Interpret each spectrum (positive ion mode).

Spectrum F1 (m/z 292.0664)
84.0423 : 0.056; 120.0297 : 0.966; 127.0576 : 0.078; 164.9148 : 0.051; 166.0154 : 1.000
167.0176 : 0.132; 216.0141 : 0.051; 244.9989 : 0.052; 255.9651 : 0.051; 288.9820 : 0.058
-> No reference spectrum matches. Ranked ion formulas (unconfirmed): C11H18NO4S2+ (score 0.09, explains 64%). Elutes at 233 s.

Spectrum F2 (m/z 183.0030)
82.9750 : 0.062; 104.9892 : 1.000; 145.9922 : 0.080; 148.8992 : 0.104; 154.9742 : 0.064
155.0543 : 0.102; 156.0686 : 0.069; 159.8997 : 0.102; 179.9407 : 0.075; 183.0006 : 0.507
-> Likely inorganic or metal-containing ion. This scan alone may not settle the call. Elutes at 235 s.

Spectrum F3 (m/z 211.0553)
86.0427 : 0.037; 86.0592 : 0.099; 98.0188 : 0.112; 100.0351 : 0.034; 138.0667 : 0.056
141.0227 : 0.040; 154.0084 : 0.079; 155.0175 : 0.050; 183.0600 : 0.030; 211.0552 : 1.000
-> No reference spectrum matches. Ranked ion formulas (unconfirmed): C9H11N2O2S+ (score 0.09, explains 58%). Precursor loses CO to 183.0600. Elutes at 240 s.

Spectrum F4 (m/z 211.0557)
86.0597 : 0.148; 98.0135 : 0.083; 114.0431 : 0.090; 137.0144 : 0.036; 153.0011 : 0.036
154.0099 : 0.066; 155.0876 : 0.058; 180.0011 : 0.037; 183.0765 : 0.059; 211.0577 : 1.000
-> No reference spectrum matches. No confident formula. Elutes at 243 s.

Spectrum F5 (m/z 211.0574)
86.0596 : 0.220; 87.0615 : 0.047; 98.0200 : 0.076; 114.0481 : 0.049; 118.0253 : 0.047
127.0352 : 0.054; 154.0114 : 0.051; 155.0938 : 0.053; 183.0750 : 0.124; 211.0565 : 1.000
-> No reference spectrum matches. No confident formula. Elutes at 250 s.

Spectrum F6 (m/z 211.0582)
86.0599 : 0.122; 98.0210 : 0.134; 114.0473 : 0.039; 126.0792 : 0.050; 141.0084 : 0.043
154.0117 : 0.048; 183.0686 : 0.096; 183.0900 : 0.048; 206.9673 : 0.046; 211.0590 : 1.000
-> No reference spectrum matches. No confident formula. Elutes at 254 s.

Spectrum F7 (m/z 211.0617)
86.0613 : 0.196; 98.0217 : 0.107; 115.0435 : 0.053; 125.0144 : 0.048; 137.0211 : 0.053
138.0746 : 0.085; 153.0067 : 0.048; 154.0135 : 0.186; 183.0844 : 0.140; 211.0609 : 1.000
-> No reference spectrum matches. No confident formula. Elutes at 271 s.

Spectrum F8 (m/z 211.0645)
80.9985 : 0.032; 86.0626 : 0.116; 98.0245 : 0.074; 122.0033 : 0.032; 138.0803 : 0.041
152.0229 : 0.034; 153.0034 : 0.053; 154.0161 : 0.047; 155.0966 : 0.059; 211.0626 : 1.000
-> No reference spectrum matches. No confident formula. Elutes at 279 s.

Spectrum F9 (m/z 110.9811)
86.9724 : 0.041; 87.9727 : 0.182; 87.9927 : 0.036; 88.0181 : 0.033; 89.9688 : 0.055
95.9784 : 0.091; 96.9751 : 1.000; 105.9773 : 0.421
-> Likely inorganic or metal-containing ion. Elutes at 305 s.

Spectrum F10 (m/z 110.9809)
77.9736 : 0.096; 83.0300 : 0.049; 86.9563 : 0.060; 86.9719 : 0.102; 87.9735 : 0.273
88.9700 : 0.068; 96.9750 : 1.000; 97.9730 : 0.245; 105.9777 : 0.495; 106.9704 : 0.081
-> Likely inorganic or metal-containing ion. Elutes at 306 s.

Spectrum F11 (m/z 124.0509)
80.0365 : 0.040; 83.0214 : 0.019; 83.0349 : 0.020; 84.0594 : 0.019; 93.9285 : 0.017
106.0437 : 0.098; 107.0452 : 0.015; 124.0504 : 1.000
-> The ion is C5H6N3O+. This scan alone may not settle the call. Elutes at 354 s.

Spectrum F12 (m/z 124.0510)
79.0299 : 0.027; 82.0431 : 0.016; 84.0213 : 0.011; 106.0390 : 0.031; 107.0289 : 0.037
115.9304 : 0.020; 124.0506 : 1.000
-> Tentative composition C5H6N3O+. Elutes at 356 s.

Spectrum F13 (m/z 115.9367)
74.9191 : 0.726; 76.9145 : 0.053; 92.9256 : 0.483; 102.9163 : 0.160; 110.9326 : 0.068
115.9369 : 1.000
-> Likely inorganic or metal-containing ion. Elutes at 395 s.

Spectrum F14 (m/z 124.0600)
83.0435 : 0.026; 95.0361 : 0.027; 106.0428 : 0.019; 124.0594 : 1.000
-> Tentative composition C3H10NO4+. This scan alone may not settle the call. Elutes at 412 s.

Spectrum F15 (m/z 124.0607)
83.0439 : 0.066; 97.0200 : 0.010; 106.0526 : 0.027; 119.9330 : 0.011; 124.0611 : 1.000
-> Tentative composition C3H10NO4+. This scan alone may not settle the call. Elutes at 416 s.

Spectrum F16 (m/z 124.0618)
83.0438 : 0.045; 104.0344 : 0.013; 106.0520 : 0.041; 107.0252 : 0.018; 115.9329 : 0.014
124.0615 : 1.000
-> Tentative composition C3H10NO4+. This scan alone may not settle the call. Elutes at 423 s.

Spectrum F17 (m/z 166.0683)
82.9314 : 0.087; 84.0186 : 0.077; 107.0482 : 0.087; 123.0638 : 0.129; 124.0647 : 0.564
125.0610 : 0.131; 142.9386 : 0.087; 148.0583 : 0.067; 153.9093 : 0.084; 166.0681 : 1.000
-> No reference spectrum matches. No confident formula. Precursor loses H2O to 148.0583. Elutes at 445 s.

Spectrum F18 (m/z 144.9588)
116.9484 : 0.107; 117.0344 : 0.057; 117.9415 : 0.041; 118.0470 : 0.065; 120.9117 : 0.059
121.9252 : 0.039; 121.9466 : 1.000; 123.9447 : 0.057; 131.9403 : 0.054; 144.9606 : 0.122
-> Likely inorganic or metal-containing ion. Elutes at 458 s.

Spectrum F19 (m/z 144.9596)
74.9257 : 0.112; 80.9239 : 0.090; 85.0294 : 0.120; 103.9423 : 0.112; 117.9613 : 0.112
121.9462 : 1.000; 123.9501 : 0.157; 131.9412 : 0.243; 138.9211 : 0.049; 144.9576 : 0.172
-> Likely inorganic or metal-containing ion. Elutes at 466 s.

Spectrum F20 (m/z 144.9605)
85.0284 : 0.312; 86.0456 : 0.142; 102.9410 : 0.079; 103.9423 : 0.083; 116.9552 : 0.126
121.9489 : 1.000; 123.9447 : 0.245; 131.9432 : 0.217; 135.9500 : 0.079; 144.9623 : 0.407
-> Likely inorganic or metal-containing ion. Elutes at 468 s.

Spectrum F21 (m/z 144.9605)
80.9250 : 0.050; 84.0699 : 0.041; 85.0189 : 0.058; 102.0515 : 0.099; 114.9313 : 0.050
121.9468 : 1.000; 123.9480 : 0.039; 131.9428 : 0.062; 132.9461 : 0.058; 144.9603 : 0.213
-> Likely inorganic or metal-containing ion. Elutes at 470 s.

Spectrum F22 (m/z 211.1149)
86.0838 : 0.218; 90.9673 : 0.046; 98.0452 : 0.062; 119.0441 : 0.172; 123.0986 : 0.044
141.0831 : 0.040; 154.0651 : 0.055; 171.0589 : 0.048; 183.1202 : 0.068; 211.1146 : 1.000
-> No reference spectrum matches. No confident formula. Precursor loses CO to 183.1202. Elutes at 473 s.

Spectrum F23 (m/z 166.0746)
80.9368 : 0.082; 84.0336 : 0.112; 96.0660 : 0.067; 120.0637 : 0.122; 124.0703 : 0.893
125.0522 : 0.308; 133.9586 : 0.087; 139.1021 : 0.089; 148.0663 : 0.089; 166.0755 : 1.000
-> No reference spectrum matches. No confident formula. Elutes at 474 s.

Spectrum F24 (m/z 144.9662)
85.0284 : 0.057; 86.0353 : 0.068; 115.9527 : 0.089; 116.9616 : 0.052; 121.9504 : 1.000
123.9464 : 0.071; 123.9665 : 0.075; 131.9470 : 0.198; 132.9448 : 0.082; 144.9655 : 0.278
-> Likely inorganic or metal-containing ion. Elutes at 500 s.

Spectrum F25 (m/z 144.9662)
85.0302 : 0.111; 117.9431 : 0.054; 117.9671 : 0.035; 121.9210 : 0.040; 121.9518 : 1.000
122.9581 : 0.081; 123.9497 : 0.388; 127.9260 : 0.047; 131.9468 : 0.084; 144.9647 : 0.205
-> Likely inorganic or metal-containing ion. Elutes at 502 s.

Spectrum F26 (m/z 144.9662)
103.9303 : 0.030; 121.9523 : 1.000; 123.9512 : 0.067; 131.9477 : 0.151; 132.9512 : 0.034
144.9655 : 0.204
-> Likely inorganic or metal-containing ion. Elutes at 502 s.

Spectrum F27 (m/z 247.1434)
107.9550 : 0.042; 124.0745 : 1.000; 125.0750 : 0.106; 137.0150 : 0.045; 148.0570 : 0.048
148.0712 : 0.093 C7H11NNaO+; 165.0995 : 0.042 C7H14N2NaO+; 189.0927 : 0.042; 201.1182 : 0.043; 230.0650 : 0.058
-> Tentative composition C12H20N2NaO2+. This ion alone may not settle the call. Elutes at 510 s.

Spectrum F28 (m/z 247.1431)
80.9359 : 0.074; 124.0753 : 1.000 C7H10NO+; 125.0758 : 0.169; 136.0749 : 0.087 C8H10NO+; 148.0744 : 0.206
165.0959 : 0.198; 188.0625 : 0.087; 206.1171 : 0.121 C12H16NO2+; 217.8553 : 0.074; 230.1112 : 0.108
-> Tentative composition C12H20N2NaO2+. This ion alone may not settle the call. Elutes at 511 s.

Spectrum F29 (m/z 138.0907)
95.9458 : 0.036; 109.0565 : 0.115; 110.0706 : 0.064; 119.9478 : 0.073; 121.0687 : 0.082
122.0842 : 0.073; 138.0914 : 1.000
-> The ion is C8H12NO+. This scan alone may not settle the call. Elutes at 527 s.

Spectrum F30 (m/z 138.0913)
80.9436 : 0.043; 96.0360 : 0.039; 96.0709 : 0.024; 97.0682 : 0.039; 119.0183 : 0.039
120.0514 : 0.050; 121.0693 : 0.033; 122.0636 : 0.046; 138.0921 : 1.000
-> Tentative composition C8H12NO+. Elutes at 530 s.

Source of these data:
Organism listed for the study: Escherichia coli
MS platform: maXis 4G
Study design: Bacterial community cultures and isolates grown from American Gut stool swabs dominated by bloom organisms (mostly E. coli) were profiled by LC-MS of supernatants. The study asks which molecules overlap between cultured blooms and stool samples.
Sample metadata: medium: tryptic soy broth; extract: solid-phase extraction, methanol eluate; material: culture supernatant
Project: AMG Bloom Attack
Tags: bacteria, cultures, bloom
